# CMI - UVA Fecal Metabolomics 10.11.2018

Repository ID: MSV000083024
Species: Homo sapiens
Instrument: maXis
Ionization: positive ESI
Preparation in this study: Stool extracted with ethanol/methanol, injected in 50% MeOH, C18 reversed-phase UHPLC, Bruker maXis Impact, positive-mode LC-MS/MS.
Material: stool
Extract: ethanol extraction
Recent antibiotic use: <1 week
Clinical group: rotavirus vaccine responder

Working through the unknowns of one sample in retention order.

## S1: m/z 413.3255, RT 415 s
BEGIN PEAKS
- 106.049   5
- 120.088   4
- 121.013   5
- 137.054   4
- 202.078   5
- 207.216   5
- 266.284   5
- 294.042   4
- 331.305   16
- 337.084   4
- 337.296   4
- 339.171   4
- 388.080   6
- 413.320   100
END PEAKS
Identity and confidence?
No confident formula. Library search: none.

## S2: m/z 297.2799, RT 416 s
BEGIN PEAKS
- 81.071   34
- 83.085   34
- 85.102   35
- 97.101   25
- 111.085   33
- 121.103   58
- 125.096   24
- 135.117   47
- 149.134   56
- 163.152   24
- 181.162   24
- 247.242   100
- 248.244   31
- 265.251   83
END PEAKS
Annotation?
Ion formula C19H37O2+; adduct and structure open. This scan alone may not settle the call.

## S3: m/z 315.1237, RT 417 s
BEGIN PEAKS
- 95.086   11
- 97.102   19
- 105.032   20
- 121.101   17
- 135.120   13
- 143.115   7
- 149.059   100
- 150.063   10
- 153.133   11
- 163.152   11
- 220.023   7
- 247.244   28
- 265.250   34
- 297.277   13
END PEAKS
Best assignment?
Likely formula C18H18O5 ([M+H]+, ion C18H19O5+). (p = 0.82).
Chance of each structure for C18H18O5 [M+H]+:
- Diethylene glycol dibenzoate, O=C(OCCOCCOC(=O)c1ccccc1)c1ccccc1, p=0.45
- not listed, p=0.55

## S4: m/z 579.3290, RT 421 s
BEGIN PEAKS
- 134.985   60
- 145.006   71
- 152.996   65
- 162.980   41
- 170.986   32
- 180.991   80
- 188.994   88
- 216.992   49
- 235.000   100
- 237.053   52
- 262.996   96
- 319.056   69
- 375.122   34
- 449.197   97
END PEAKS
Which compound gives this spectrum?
Best ion formula, uncertain: C28H52O10P+. This scan alone may not settle the call.

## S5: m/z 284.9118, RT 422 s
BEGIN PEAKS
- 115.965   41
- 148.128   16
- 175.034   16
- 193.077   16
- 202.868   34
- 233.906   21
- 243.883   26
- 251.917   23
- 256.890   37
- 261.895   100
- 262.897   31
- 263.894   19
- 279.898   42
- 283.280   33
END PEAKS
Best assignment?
No confident formula. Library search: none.

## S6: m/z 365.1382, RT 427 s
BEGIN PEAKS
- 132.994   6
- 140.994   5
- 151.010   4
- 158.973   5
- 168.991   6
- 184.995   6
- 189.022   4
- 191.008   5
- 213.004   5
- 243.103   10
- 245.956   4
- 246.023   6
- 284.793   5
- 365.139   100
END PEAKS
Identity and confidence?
Best ion formula, uncertain: C20H22NaO5+. Another ion of the same compound would help confirm this.

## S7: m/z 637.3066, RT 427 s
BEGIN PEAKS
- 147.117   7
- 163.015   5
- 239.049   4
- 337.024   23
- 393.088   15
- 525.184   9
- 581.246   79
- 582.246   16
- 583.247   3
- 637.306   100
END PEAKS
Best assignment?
Peaks explained: 581.246 C29H43O8P2+, 393.088 C15H23O8P2+, 337.024 C11H15O8P2+. Best ion formula, uncertain: C33H51O8P2+. (p = 0.58).
Chance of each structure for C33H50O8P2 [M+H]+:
- CC(C)(C)c1ccc(OP2(=O)OCC3(CO2)COP(=O)(Oc2ccc(C(C)(C)C)cc2C(C)(C)C)OC3)c(C(C)(C)C)c1, p=0.47
- not listed, p=0.53

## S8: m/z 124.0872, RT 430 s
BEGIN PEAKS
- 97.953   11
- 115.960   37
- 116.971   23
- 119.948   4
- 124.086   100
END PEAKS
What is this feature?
Best ion formula, uncertain: C6H10N3+.

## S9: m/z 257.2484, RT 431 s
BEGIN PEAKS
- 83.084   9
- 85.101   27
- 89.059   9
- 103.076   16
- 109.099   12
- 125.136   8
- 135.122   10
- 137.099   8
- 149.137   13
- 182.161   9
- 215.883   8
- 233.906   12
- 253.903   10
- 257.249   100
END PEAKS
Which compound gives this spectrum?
Assigned ions: 103.076 C5H11O2+, 85.101 C6H13+. Ion formula C16H33O2+; adduct and structure open.

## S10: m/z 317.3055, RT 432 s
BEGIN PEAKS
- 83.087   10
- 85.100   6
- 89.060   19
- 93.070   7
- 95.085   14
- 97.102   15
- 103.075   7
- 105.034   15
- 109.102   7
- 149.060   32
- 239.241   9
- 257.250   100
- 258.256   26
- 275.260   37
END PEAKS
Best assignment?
Ion formula C19H41O3+; adduct and structure open. This scan alone may not settle the call.

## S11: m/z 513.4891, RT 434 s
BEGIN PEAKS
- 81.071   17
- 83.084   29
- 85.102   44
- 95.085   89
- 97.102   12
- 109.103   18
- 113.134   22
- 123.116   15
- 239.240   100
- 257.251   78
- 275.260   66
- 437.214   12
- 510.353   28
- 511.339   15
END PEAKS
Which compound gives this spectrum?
Ion formula C32H65O4+; adduct and structure open. This scan alone may not settle the call.

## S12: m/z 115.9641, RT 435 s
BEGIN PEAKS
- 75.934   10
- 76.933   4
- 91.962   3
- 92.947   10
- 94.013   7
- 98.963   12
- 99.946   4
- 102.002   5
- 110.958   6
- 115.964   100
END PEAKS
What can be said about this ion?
Reads as inorganic or metal-containing ion. (p = 0.65)

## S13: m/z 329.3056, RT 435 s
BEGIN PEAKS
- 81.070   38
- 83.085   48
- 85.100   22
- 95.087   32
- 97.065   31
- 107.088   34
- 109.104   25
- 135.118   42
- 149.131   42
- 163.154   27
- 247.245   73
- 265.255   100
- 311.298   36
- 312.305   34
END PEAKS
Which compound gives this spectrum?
Ion formula C20H41O3+; adduct and structure open. This scan alone may not settle the call.

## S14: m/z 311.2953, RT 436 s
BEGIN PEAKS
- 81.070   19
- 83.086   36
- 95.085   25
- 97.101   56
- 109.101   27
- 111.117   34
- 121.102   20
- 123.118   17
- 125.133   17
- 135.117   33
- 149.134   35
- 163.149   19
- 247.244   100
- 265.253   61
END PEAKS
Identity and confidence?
Neutral losses: C2H6O to 265.253. Ion formula C20H39O2+; adduct and structure open. (p = 1.00)

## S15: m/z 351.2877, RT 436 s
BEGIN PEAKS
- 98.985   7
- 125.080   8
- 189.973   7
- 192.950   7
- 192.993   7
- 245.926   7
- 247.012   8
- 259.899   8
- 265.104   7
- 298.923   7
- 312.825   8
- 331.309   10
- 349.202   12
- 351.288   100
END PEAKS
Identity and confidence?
Ion formula C20H40NaO3+; adduct and structure open. Another ion of the same compound would help confirm this.

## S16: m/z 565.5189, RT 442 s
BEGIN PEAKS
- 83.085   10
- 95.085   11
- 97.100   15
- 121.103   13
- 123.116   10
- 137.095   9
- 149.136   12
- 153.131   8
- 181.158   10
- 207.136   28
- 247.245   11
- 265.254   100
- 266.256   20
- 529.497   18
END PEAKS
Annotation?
Neutral losses: 2 H2O to 529.497. Best ion formula, uncertain: C36H69O4+. This scan alone may not settle the call. (p = 0.87)

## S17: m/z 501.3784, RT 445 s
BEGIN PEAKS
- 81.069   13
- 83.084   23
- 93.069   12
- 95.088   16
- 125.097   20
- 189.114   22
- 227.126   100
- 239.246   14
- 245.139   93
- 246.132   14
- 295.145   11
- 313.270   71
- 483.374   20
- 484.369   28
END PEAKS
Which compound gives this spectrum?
Best ion formula, uncertain: C28H53O7+. This scan alone may not settle the call.

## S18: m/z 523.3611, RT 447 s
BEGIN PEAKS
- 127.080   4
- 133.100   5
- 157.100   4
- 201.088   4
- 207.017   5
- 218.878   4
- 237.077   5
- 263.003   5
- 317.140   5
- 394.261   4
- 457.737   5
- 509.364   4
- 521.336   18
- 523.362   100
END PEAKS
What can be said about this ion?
Best ion formula, uncertain: C28H52NaO7+. This scan alone may not settle the call.

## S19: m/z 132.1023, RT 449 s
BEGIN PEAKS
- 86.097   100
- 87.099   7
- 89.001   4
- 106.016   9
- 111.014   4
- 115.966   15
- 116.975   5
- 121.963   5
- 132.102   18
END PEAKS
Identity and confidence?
Neutral losses: CH2O2 to 86.097. Tentatively Leucine, CC(C)CC(N)C(=O)O or a related isomer (C6H13NO2, [M+H]+). Class: Carboxylic acids and derivatives. (p = 0.51).
Chance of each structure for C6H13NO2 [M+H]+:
- Leucine, CC(C)CC(N)C(=O)O, p=0.51
- Isoleucine, CCC(C)C(N)C(=O)O, p=0.07
- not listed, p=0.42

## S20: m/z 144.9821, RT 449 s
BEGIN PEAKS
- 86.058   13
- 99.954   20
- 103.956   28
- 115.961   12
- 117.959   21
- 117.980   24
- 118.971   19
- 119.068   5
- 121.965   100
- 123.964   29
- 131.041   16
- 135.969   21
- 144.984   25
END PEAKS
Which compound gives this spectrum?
Reads as inorganic or metal-containing ion. (p = 0.80)

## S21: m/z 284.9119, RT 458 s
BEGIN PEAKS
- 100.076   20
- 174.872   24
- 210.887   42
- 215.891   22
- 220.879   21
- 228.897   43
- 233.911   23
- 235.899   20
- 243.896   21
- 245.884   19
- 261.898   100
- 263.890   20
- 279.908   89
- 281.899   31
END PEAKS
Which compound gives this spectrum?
Reads as inorganic or metal-containing ion. (p = 0.65)

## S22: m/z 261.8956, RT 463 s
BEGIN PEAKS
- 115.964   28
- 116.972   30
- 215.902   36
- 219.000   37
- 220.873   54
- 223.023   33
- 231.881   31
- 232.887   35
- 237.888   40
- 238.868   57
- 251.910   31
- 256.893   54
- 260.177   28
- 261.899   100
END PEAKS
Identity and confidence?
Reads as inorganic or metal-containing ion. (p = 0.65)

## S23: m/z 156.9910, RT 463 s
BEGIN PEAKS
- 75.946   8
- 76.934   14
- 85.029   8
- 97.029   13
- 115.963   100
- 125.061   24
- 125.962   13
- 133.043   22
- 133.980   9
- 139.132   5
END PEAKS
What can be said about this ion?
Reads as inorganic or metal-containing ion. This scan alone may not settle the call. (p = 0.52)

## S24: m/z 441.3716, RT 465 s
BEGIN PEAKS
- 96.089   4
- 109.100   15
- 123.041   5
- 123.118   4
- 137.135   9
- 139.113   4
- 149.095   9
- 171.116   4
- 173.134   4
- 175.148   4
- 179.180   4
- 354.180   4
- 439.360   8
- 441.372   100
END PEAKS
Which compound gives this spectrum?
No confident formula. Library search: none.

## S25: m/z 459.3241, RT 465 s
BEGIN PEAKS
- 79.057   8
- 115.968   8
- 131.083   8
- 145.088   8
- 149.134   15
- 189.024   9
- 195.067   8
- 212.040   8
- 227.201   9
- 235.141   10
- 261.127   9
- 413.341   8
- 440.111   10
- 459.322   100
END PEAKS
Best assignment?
Best ion formula, uncertain: C30H44NaO2+. Another ion of the same compound would help confirm this.

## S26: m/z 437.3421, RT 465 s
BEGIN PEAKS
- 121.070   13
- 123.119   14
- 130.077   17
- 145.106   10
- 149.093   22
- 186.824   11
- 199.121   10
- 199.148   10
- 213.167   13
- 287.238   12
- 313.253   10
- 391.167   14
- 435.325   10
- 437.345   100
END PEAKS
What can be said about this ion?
Best ion formula, uncertain: C30H45O2+. This scan alone may not settle the call.

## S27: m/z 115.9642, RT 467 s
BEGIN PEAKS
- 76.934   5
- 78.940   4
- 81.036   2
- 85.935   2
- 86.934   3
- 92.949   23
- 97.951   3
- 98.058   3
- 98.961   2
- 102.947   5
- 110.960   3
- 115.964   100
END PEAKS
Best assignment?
Reads as inorganic or metal-containing ion. (p = 0.80)

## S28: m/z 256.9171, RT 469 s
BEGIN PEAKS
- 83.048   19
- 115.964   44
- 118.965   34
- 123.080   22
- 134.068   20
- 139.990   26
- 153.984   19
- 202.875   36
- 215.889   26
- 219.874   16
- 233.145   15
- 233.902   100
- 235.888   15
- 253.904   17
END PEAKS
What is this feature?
Reads as inorganic or metal-containing ion. (p = 0.65)

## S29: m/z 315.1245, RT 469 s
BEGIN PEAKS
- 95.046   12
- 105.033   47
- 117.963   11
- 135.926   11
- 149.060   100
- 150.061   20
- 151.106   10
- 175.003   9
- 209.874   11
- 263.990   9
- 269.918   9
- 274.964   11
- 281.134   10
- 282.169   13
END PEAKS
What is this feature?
Tentatively Diethylene glycol dibenzoate, O=C(OCCOCCOC(=O)c1ccccc1)c1ccccc1 or a related isomer (C18H18O5, [M+H]+). (p = 0.58).
Chance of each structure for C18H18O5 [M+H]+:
- Diethylene glycol dibenzoate, O=C(OCCOCCOC(=O)c1ccccc1)c1ccccc1, p=0.45
- not listed, p=0.55
